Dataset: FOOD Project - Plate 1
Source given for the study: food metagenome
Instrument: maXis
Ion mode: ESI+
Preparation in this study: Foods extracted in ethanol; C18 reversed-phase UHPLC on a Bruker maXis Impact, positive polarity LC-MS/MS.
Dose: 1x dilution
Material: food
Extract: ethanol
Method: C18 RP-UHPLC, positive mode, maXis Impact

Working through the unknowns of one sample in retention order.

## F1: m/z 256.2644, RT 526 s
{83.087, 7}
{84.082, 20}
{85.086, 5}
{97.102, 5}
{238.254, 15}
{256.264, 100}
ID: C16H34NO+; most likely C16H33NO as [M+H]+. No structure assigned.
Annotated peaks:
256.264 C16H34NO+ (precursor)
238.254 C16H32N+ (H2O lost)
97.102 C7H13+
84.082 C5H10N+
83.087 C6H11+

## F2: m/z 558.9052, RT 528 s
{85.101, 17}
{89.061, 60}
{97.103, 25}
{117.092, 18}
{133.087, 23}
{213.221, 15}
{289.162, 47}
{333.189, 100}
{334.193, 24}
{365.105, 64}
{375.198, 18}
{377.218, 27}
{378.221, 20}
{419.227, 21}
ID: By mass alone: 89.061 C4H9O2+, 85.101 C6H13+. No formula scored well. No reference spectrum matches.

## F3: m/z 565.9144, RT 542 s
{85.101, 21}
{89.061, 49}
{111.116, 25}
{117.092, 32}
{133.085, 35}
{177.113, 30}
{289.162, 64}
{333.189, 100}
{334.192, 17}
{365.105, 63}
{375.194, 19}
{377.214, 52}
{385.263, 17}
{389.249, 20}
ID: By mass alone: 117.092 C6H13O2+, 111.116 C8H15+, 89.061 C4H9O2+, 85.101 C6H13+. No formula scored well. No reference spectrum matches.

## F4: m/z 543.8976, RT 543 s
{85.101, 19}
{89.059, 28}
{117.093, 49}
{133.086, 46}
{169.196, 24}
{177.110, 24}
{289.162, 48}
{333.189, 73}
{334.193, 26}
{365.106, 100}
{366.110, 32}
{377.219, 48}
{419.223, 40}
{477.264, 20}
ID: By mass alone: 169.196 C12H25+, 89.059 C4H9O2+, 85.101 C6H13+. No formula scored well. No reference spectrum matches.

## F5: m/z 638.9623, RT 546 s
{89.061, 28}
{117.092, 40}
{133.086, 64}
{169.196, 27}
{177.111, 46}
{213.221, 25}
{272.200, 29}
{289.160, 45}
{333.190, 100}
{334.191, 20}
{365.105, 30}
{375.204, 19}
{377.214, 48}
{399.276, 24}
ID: By mass alone: 169.196 C12H25+, 89.061 C4H9O2+. No formula scored well. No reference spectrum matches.

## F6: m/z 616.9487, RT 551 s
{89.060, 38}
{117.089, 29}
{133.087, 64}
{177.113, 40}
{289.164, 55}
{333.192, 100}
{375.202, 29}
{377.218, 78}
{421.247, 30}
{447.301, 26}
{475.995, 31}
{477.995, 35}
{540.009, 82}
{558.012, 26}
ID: By mass alone: 89.060 C4H9O2+. No formula scored well. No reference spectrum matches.

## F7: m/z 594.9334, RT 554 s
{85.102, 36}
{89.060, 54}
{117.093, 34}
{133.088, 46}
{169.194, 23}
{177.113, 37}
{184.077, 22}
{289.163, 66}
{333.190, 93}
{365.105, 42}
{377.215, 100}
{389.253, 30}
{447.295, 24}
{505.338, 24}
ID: By mass alone: 169.194 C12H25+, 89.060 C4H9O2+, 85.102 C6H13+. No formula scored well. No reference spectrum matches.

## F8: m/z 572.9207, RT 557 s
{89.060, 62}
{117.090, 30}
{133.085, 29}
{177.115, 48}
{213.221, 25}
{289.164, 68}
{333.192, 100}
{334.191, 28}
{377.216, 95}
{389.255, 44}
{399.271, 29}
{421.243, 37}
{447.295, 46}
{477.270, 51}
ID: By mass alone: 89.060 C4H9O2+. No formula scored well. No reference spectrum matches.

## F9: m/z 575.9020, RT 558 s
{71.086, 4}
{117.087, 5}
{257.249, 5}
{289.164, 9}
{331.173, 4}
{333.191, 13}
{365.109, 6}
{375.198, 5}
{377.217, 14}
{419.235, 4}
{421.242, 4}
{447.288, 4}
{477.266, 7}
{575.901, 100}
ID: By mass alone: 71.086 C5H11+. No formula scored well. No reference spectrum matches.

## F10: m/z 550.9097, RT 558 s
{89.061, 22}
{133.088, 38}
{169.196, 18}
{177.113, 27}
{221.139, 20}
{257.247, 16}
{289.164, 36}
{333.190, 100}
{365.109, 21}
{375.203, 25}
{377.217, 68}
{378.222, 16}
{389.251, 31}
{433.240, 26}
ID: By mass alone: 169.196 C12H25+, 89.061 C4H9O2+. No formula scored well. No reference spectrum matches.

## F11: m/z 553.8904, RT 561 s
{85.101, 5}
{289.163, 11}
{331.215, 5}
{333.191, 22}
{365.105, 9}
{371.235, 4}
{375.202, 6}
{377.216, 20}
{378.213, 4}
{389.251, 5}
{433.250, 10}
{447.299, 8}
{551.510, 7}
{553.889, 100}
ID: By mass alone: 85.101 C6H13+. No formula scored well. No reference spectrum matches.

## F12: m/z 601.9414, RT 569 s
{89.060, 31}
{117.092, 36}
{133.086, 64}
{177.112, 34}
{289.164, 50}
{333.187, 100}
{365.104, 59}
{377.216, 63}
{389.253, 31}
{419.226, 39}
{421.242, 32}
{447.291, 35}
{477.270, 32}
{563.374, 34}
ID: By mass alone: 89.060 C4H9O2+. No formula scored well. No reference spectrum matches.

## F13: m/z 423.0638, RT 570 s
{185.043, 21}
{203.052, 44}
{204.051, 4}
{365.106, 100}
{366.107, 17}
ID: Formula candidates: C14H21ClNaO11+, score 0.10. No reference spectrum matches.

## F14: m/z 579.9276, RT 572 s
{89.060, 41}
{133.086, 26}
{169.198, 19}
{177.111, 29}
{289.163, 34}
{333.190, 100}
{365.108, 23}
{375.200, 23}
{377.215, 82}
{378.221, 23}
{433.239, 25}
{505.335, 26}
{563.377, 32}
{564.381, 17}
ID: By mass alone: 89.060 C4H9O2+. No formula scored well. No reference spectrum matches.

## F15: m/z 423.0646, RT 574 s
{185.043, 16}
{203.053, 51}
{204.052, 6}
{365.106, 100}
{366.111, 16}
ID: Formula candidates: C14H21ClNaO11+, score 0.12. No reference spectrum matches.

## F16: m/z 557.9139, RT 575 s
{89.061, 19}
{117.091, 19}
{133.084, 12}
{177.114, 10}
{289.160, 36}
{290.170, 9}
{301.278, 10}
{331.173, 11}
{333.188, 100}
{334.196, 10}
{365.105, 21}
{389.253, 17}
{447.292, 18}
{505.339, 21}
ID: By mass alone: 89.061 C4H9O2+. No formula scored well. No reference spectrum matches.

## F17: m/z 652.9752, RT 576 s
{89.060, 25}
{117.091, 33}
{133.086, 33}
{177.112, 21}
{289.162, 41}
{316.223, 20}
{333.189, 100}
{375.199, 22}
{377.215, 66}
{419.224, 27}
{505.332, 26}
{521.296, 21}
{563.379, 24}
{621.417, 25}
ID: By mass alone: 89.060 C4H9O2+. No formula scored well. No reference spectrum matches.

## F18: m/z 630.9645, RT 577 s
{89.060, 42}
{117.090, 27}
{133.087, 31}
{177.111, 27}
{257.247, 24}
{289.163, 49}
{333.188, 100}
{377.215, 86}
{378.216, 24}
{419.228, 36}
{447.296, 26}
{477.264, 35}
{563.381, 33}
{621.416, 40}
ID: By mass alone: 89.060 C4H9O2+. No formula scored well. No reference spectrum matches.

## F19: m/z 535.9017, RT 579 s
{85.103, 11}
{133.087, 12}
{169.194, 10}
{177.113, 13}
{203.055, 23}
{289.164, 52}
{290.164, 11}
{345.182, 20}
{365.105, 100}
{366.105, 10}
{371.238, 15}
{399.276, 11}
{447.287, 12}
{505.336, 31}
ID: By mass alone: 169.194 C12H25+, 85.103 C6H13+. No formula scored well. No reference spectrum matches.

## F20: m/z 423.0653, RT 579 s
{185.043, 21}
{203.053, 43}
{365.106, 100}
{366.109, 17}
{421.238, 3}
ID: Formula candidates: C14H21ClNaO11+, score 0.12. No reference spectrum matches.

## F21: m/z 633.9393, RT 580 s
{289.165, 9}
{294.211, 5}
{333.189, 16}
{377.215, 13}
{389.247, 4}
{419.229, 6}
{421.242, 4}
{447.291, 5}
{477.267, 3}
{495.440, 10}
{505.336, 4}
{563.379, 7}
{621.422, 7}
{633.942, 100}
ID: No formula scored well. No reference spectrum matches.

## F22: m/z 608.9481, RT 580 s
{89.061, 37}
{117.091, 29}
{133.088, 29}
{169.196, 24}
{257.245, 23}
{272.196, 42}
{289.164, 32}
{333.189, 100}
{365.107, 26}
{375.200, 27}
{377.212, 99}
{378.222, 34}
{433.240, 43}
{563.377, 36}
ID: By mass alone: 169.196 C12H25+, 89.061 C4H9O2+. No formula scored well. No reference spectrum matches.

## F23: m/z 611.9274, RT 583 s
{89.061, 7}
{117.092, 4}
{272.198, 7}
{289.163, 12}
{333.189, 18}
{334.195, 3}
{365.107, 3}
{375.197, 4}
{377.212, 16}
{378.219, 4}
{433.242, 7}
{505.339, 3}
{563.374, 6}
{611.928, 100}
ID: By mass alone: 89.061 C4H9O2+. No formula scored well. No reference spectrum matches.

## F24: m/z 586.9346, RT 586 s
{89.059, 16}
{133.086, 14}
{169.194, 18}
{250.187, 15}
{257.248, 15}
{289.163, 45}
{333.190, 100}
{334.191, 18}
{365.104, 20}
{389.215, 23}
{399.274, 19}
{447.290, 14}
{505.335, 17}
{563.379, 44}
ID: By mass alone: 169.194 C12H25+, 89.059 C4H9O2+. No formula scored well. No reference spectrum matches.

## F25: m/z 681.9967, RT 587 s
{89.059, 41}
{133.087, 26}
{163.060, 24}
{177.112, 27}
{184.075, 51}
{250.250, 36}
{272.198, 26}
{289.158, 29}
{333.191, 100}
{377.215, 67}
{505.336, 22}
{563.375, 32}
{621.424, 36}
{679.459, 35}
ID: By mass alone: 89.059 C4H9O2+. No formula scored well. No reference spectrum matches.

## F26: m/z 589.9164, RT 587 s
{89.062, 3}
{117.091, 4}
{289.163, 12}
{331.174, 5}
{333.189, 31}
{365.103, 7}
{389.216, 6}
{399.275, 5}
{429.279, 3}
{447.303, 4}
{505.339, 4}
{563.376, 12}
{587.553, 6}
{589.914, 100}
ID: No formula scored well. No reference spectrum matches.

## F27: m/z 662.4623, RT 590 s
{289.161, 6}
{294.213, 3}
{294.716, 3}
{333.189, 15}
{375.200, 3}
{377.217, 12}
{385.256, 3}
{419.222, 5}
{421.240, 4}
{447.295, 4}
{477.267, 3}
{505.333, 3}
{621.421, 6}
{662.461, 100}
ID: No formula scored well. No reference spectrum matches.

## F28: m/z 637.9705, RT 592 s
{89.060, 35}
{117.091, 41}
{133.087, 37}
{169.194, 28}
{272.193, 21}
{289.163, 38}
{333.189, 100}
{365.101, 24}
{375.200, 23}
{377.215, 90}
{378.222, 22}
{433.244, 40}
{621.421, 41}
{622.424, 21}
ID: By mass alone: 169.194 C12H25+, 89.060 C4H9O2+. No formula scored well. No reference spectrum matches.

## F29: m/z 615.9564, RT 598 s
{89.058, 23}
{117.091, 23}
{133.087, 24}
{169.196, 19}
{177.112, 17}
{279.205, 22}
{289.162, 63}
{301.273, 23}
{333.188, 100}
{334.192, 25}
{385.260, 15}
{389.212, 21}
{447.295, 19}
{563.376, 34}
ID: By mass alone: 169.196 C12H25+, 89.058 C4H9O2+. No formula scored well. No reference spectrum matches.
